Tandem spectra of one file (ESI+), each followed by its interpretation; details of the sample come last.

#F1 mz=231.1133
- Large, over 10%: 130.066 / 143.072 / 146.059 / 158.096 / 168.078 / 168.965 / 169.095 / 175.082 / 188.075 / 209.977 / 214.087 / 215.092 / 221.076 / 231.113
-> Likely Tetrahydroharman-3-carboxylic acid, CC1NC(C(=O)O)Cc2c1[nH]c1ccccc21 (C13H14N2O2, [M+H]+). Class: Harmala alkaloids. (p = 0.82). RT 103 s.
Annotated peaks: 231.113 precursor; 214.087 C13H12NO2+; 158.096 C11H12N+; 146.059 C9H8NO+; 143.072 C10H9N+•; 130.066 C9H8N+ indolylmethyl (quinolinium)
Ranked candidates for C13H14N2O2 [M+H]+: Tetrahydroharman-3-carboxylic acid, CC1NC(C(=O)O)Cc2c1[nH]c1ccccc21, p=0.82; not listed, p=0.18

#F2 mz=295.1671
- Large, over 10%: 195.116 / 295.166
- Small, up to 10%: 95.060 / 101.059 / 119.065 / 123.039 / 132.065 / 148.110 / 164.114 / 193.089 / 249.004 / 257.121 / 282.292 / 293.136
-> Tentative composition C15H23N2O4+. A better scan would help confirm this. RT 126 s.

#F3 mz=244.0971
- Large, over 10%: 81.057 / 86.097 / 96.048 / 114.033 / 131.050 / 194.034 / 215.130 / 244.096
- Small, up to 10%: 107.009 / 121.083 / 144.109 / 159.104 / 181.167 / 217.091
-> Tentative composition C14H14NO3+. A better scan would help confirm this. RT 132 s.

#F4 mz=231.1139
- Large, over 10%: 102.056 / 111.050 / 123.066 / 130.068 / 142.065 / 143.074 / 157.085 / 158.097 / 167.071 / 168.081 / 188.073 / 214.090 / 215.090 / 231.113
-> Ion formula C13H15N2O2+; adduct and structure open. A better scan would help confirm this. RT 132 s.

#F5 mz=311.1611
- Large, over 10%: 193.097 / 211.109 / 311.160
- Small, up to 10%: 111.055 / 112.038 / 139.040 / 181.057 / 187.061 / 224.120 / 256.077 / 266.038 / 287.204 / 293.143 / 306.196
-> Small ions: 111.055 C5H7N2O+. RT 137 s.

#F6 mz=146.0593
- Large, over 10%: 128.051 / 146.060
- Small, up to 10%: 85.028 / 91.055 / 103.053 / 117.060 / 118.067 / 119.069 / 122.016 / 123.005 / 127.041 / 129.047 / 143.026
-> Ion formula C9H8NO+; adduct and structure open. A better scan would help confirm this. RT 137 s.

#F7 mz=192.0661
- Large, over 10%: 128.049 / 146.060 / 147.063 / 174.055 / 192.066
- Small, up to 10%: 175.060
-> Likely (2-oxo-2,3-dihydro-1H-indol-3-yl)acetic acid, O=C(O)CC1C(O)=Nc2ccccc21 (C10H9NO3, [M+H]+). Class: Indoles and derivatives. (p = 0.78). RT 138 s.
Annotated peaks: 192.066 precursor; 174.055 C10H8NO2+; 146.060 C9H8NO+; 128.049 C9H6N+
Ranked candidates for C10H9NO3 [M+H]+: (2-oxo-2,3-dihydro-1H-indol-3-yl)acetic acid, O=C(O)CC1C(O)=Nc2ccccc21, p=0.78; 4-hydroxy-1,2-dihydroquinoline-2-carboxylic acid, O=C(O)C1C=C(O)c2ccccc2N1, p=0.03; not listed, p=0.19

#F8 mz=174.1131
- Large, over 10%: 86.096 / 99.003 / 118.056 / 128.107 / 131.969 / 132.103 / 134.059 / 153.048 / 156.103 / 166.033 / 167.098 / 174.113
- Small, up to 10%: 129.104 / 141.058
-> Tentative composition C8H16NO3+. A better scan would help confirm this. RT 140 s.

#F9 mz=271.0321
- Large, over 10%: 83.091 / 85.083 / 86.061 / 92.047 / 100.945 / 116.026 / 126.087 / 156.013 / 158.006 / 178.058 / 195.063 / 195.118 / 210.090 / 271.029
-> Ion formula C9H11N4O2S2+; adduct and structure open. RT 141 s.

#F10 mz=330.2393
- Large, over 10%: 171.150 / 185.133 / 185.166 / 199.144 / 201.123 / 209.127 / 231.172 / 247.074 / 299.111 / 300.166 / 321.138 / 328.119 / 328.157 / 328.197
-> Ion C16H32N3O4+, likely [M+H]+ of C16H31N3O4; structure open. (p = 0.76). RT 145 s.
Annotated peaks: 231.172 C11H23N2O3+; 201.123 C9H17N2O3+; 199.144 C10H19N2O2+; 185.166 C10H21N2O+; 185.133 C14H17+; 171.150 C9H19N2O+

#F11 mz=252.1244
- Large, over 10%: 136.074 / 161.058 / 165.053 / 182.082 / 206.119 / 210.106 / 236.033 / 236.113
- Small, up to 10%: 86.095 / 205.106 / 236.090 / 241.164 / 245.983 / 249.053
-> Ion formula C13H18NO4+; adduct and structure open. A better scan would help confirm this. RT 146 s.

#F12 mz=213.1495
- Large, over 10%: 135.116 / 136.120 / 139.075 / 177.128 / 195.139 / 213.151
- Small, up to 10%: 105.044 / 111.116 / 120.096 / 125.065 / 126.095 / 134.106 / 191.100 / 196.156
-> Ion formula C12H21O3+; adduct and structure open. A better scan would help confirm this. (p = 0.96). RT 148 s.
Annotated peaks: 213.151 precursor; 177.128 C12H17O+; 139.075 C8H11O2+; 135.116 C10H15+; 111.116 C8H15+

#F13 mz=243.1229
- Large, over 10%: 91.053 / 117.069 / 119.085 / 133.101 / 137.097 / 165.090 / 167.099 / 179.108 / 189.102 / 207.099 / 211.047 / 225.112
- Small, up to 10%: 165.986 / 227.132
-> Ion formula C12H19O5+; adduct and structure open. This ion alone may not settle the call. (p = 0.91). RT 149 s.
Annotated peaks: 225.112 C12H17O4+; 165.090 C10H13O2+; 137.097 C9H13O+; 133.101 C10H13+; 119.085 C9H11+; 117.069 C9H9+; 91.053 C7H7+

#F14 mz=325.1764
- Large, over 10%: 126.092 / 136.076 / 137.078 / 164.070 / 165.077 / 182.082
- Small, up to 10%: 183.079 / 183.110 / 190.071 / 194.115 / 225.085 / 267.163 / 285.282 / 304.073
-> Tentative composition C16H25N2O5+. A better scan would help confirm this. (p = 0.71). RT 152 s.
Annotated peaks: 190.071 C7H12NO5+; 183.079 C13H11O+; 182.082 C9H12NO3+; 164.070 C9H10NO2+; 136.076 C8H10NO+; 126.092 C7H12NO+

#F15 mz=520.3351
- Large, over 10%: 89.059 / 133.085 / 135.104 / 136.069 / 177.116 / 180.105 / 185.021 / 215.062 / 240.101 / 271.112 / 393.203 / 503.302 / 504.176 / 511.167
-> Tentatively undecaethylene glycol, OCCOCCOCCOCCOCCOCCOCCOCCOCCOCCOCCO (C22H46O12, [M+NH4]+). RT 152 s.

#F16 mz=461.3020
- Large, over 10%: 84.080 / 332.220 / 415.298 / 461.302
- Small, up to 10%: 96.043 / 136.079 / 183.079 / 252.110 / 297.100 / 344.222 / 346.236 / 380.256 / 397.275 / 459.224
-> Tentative composition C26H41N2O5+. (p = 0.60). RT 153 s.
Annotated peaks: 461.302 precursor; 380.256 C25H34NO2+; 346.236 C21H32NO3+; 344.222 C21H30NO3+; 332.220 C20H30NO3+; 252.110 C12H16N2O4+•; 84.080 C5H10N+

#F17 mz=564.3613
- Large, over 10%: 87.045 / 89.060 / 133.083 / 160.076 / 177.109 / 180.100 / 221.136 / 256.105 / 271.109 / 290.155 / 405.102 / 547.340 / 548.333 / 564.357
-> Ion formula C24H54NO13+; adduct and structure open. A better scan would help confirm this. Some main peaks are unassigned, so the spectrum may be mixed. RT 153 s.

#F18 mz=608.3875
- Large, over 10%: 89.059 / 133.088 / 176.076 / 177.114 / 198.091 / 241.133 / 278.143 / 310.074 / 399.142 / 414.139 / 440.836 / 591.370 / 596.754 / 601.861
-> Ion formula C26H58NO14+; adduct and structure open. A better scan would help confirm this. RT 155 s.

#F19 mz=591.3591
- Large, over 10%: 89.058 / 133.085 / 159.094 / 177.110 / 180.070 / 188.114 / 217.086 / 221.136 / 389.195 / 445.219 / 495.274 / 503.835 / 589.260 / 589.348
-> Ion formula C26H55O14+; adduct and structure open. A better scan would help confirm this. Some main peaks are unassigned, so the spectrum may be mixed. RT 155 s.

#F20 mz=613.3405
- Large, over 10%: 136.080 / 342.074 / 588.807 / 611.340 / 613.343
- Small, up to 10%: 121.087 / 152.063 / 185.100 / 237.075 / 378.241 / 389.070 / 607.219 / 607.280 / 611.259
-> Ion formula C26H54NaO14+; adduct and structure open. This ion alone may not settle the call. RT 156 s.

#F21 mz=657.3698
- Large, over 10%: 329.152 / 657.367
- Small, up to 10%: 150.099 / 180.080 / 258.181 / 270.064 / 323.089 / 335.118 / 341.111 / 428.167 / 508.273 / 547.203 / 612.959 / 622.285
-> Tentative composition C28H58NaO15+. This ion alone may not settle the call. RT 157 s.

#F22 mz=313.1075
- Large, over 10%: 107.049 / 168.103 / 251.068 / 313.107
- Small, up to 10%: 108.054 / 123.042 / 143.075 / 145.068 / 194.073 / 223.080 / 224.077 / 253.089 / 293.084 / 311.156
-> Ion C18H17O5+, likely [M+H]+ of C18H16O5; structure open. (p = 0.86). RT 161 s.
Annotated peaks: 313.107 precursor; 107.049 C7H7O+

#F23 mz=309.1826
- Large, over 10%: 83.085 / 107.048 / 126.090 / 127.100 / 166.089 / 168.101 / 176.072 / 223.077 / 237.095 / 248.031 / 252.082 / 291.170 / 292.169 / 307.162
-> Ion formula C16H25N2O4+; adduct and structure open. A better scan would help confirm this. RT 161 s.

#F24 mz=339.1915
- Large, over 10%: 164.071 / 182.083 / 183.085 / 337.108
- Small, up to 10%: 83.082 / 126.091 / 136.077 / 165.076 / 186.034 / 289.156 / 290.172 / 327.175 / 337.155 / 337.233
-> Tentative composition C17H27N2O5+. (p = 0.52). RT 163 s.
Annotated peaks: 289.156 C16H21N2O3+; 182.083 C12H10N2+•; 164.071 C9H10NO2+; 136.077 C8H10NO+; 126.091 C7H12NO+

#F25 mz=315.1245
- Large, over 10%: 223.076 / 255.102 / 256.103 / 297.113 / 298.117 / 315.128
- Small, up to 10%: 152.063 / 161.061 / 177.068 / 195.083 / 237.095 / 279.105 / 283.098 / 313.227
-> Ion C18H19O5+, likely [M+H]+ of C18H18O5; structure open. (p = 0.73). RT 165 s.
Annotated peaks: 297.113 C18H17O4+; 283.098 C17H15O4+; 255.102 C16H15O3+; 223.076 C15H11O2+

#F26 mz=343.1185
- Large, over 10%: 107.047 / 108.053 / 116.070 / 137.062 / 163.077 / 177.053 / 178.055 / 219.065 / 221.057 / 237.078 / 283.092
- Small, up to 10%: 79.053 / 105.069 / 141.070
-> Tentative composition C19H19O6+. A better scan would help confirm this. Some main peaks are unassigned, so the spectrum may be mixed. RT 165 s.

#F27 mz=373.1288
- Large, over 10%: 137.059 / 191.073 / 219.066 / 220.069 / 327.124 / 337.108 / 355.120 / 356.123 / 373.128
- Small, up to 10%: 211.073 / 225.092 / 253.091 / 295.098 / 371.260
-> Ion C20H21O7+, likely [M+H]+ of C20H20O7; structure open. (p = 0.83). RT 165 s.
Annotated peaks: 373.128 precursor; 355.120 C20H19O6+; 337.108 C20H17O5+; 327.124 C19H19O5+; 225.092 C15H13O2+; 219.066 C12H11O4+; 137.059 C8H9O2+

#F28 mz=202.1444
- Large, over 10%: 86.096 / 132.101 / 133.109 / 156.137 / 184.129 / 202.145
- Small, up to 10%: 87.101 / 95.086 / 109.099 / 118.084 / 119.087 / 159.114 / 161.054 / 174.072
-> Ion formula C10H20NO3+; adduct and structure open. A better scan would help confirm this. RT 166 s.

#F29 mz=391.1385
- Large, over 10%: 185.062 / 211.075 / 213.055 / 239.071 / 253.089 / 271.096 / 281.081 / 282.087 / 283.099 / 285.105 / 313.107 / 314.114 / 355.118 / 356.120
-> Ion C20H23O8+, likely [M+H]+ of C20H22O8; structure open. (p = 0.81). RT 167 s.
Annotated peaks: 355.118 C20H19O6+; 314.114 C18H18O5+•; 313.107 C18H17O5+; 282.087 C17H14O4+•; 281.081 C17H13O4+; 271.096 C16H15O4+; 239.071 C15H11O3+; 213.055 C13H9O3+; 211.075 C14H11O2+
Ranked candidates for C20H22O8 [M+H]+: COc1cc(CCC(=O)O)cc(-c2cc(CCC(=O)O)cc(OC)c2O)c1O, p=0.30; COc1ccc(-c2c(CCC(=O)O)cc(OC)c(OC)c2OC)c(C(=O)O)c1, p=0.04; not listed, p=0.66
